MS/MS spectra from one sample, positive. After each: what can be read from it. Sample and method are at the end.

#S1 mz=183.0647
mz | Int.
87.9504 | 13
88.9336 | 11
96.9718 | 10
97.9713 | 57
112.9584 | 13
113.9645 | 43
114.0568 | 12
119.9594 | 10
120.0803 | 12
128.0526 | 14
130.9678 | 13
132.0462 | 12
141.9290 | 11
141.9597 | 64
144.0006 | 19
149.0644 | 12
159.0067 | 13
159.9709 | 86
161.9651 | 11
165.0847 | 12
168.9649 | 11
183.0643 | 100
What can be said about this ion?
Likely inorganic or metal-containing ion. This scan alone may not settle the call. (p = 0.76). Retention 250 s.

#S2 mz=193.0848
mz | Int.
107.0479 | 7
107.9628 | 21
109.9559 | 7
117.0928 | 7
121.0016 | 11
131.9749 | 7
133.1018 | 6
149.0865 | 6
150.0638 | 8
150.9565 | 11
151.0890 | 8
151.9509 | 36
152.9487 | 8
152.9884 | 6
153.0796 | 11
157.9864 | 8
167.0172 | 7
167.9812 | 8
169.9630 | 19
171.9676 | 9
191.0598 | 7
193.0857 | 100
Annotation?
Tentative composition C11H13O3+. This scan alone may not settle the call. Retention 224 s.

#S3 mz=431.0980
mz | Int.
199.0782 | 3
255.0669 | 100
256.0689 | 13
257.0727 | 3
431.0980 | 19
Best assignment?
Tentative composition C21H19O10+. This scan alone may not settle the call. (p = 0.87). Retention 236 s.
Peak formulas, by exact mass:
  m/z 255.0669 C15H11O4+
  m/z 431.0980 C21H19O10+ (precursor)

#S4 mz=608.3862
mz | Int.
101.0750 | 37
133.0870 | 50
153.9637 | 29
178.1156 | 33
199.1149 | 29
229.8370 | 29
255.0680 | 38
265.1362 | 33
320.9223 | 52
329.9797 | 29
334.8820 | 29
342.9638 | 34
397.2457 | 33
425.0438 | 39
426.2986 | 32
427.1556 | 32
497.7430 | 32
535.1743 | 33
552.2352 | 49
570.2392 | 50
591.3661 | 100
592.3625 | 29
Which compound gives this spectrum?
Small ions: 133.0870 C6H13O3+. Possible markers: 133.0870 (polyethylene glycol unit). Formula: undetermined. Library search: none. Retention 264 s.

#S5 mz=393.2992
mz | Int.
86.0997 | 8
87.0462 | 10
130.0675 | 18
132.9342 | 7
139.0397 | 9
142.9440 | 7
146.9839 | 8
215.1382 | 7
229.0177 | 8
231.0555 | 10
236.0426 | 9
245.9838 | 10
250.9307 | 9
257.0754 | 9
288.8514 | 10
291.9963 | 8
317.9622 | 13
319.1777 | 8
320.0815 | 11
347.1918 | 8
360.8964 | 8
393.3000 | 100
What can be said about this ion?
Tentative composition C22H42NaO4+. This ion alone may not settle the call. Retention 241 s.

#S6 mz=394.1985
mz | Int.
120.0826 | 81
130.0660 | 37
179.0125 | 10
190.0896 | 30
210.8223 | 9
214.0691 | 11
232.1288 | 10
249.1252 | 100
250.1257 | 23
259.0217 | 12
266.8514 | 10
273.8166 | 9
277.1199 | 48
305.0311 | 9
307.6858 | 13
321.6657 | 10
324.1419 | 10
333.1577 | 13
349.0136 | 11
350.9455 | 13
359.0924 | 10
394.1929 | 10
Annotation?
Ion C19H28N3O6+, likely [M+H]+ of C19H27N3O6; structure open. Retention 253 s.

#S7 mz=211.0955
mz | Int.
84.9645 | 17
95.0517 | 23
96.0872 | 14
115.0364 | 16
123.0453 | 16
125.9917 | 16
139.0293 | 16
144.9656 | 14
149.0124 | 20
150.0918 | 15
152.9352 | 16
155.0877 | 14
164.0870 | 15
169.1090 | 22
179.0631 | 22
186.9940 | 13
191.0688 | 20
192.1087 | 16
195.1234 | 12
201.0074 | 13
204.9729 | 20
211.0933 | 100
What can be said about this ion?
Formula: undetermined. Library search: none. Retention 229 s.

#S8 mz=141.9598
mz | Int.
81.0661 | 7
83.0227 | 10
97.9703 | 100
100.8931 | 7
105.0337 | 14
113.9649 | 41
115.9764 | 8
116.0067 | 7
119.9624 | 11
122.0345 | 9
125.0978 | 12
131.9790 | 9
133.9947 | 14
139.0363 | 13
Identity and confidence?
Likely inorganic or metal-containing ion. (p = 0.80). Retention 245 s.

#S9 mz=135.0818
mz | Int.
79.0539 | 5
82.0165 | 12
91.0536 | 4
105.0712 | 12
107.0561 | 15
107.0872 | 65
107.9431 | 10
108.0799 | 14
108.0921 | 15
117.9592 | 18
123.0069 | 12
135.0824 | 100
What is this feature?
Precursor loses CO to 107.0872, CH2O to 105.0712. Small ions: 105.0712 C8H9+, 79.0539 C6H7+. Formula: undetermined. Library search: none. Retention 265 s.

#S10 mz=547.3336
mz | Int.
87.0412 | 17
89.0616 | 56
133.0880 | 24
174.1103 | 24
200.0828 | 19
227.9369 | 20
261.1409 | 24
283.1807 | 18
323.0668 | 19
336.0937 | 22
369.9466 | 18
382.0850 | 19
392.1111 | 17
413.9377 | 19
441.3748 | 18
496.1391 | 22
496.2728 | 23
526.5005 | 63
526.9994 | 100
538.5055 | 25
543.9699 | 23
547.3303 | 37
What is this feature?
Tentative composition C24H51O13+. Much of the strong signal is not assigned to this ion. Retention 257 s.

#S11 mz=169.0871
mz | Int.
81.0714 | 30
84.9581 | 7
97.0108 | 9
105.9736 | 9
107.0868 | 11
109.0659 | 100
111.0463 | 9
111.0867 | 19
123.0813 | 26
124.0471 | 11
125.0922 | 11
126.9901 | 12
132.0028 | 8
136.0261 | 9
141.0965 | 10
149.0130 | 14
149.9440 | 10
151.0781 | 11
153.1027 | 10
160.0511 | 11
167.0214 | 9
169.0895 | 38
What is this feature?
Composition C9H13O3+; not identified further. This scan alone may not settle the call. Retention 233 s.

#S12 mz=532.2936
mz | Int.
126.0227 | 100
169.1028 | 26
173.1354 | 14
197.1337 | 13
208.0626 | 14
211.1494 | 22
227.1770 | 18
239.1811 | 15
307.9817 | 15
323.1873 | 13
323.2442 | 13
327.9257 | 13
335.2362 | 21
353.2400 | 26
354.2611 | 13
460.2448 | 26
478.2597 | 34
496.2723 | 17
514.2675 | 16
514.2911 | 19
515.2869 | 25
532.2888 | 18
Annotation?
Tentative composition C26H46NO8S+. Likely class: Steroids and steroid derivatives. (p = 0.90). Retention 262 s.
Possible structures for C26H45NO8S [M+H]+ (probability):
  CC(CCC(=O)NCCS(=O)(=O)O)C1CCC2(O)C3C(O)CC4CC(O)CC(O)C4(C)C3CCC12C, p=26%
  CCC12CCC(O)CC1C(O)C(O)C1C3CCC(C(C)CCC(=O)NCCS(=O)(=O)O)C3C(O)CC12, p=11%
  CC(CCC(=O)NCCS(=O)(=O)O)C1CCC2C3C(O)CC4C(O)C(O)CCC4(C)C3CC(O)C12C, p=9%
  other, p=54%
Peak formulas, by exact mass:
  m/z 126.0227 C2H8NO3S+
  m/z 169.1028 C13H13+
  m/z 197.1337 C15H17+
  m/z 208.0626 C10H10NO4+
  m/z 211.1494 C16H19+
  m/z 239.1811 C18H23+
  m/z 323.1873 C18H27O5+
  m/z 353.2400 C20H35NO2S+•

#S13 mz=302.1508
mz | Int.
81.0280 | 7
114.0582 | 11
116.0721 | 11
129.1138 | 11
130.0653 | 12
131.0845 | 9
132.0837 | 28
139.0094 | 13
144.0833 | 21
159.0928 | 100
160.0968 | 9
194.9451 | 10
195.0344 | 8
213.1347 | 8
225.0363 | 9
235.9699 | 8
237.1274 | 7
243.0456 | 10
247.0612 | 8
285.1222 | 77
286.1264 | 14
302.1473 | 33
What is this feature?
Ion C16H20N3O3+, likely [M+H]+ of C16H19N3O3; structure open. Retention 240 s.

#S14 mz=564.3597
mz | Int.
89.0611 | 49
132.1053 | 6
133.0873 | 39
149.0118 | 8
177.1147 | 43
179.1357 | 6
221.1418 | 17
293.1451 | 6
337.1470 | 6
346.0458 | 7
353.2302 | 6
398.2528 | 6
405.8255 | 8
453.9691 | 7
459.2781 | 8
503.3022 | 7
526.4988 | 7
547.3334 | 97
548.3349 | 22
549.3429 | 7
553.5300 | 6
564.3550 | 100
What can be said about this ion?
Small ions: 133.0873 C6H13O3+, 89.0611 C4H9O2+. Possible markers: 133.0873 (polyethylene glycol unit), 89.0611 (polyethylene glycol unit). Formula: undetermined. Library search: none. Retention 256 s.

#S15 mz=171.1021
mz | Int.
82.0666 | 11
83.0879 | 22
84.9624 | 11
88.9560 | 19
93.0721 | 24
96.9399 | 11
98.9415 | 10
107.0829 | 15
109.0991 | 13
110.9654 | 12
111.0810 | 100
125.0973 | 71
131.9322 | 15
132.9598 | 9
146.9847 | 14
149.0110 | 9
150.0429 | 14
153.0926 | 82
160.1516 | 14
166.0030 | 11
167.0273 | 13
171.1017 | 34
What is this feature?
Ion C9H15O3+, likely [M+H]+ of C9H14O3; structure open. (p = 0.83). Retention 236 s.
Peak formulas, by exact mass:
  m/z 111.0810 C7H11O+ (loss of C2H4O2)
  m/z 125.0973 C8H13O+ (loss of CH2O2)
  m/z 153.0926 C9H13O2+ (loss of H2O)
  m/z 171.1017 C9H15O3+ (precursor)

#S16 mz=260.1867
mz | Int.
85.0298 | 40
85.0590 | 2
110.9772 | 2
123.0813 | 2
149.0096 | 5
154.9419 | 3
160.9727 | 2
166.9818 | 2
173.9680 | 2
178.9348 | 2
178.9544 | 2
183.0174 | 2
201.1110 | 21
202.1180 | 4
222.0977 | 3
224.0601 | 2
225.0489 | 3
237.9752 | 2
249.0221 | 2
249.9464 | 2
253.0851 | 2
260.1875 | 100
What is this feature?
Tentative composition C13H26NO4+. (p = 0.59). Retention 268 s.
Peak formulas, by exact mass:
  m/z 85.0298 C4H5O2+
  m/z 123.0813 C8H11O+
  m/z 260.1875 C13H26NO4+ (precursor)

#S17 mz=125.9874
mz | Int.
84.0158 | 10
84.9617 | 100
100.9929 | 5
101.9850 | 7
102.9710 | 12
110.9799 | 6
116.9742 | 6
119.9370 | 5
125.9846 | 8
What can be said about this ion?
Likely inorganic or metal-containing ion. (p = 0.80). Retention 254 s.

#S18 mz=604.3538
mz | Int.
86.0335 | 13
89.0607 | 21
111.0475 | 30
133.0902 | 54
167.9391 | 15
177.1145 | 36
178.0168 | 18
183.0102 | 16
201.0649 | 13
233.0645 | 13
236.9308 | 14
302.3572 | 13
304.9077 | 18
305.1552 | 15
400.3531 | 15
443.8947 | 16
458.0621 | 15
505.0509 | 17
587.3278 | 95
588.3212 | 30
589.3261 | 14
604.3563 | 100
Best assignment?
Composition C26H54NO14+; not identified further. This scan alone may not settle the call. Retention 254 s.

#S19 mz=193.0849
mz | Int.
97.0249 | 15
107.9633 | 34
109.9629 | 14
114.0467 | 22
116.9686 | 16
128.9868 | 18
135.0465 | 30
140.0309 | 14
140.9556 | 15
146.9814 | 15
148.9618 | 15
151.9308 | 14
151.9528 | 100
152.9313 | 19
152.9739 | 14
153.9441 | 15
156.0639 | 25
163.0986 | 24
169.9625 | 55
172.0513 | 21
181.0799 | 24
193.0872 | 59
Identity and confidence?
Likely inorganic or metal-containing ion. This scan alone may not settle the call. (p = 0.77). Retention 251 s.

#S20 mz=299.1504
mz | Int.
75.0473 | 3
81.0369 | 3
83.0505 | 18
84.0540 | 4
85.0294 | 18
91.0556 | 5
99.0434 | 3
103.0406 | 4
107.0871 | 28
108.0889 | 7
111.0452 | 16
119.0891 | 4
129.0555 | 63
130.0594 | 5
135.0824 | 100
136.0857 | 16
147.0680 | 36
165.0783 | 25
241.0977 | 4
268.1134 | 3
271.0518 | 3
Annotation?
Tentative composition C15H23O6+. This scan alone may not settle the call. Much of the strong signal is not assigned to this ion. Retention 265 s.

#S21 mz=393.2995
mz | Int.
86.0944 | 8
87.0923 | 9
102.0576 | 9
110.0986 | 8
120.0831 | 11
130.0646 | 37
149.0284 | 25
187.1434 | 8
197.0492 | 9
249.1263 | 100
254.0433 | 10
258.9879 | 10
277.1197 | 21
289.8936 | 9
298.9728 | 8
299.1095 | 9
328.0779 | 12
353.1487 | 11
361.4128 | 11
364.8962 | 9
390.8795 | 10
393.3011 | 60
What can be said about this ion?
Tentative composition C22H42NaO4+. This ion alone may not settle the call. Much of the strong signal is not assigned to this ion. Retention 252 s.

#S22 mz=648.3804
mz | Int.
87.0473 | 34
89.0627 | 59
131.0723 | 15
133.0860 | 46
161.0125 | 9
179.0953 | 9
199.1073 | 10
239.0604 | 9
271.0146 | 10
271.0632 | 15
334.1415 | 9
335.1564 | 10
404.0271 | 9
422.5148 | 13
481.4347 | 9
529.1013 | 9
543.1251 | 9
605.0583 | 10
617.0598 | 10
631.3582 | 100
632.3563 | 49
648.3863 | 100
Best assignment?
Tentative composition C28H58NO15+. (p = 0.80). Retention 260 s.
Peak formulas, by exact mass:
  m/z 133.0860 C6H13O3+
  m/z 271.0632 C15H11O5+
  m/z 631.3582 C28H55O15+ (loss of NH3)
  m/z 632.3563 C27H54NO15+ (loss of CH4)
  m/z 648.3863 C28H58NO15+ (precursor)

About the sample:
Sample origin: Mus musculus
Instrument: maXis 4G
Preparation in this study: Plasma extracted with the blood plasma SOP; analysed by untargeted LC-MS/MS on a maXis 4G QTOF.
Group: germ-free mouse
Dataset: Nobel twin study blood plasma
Accession: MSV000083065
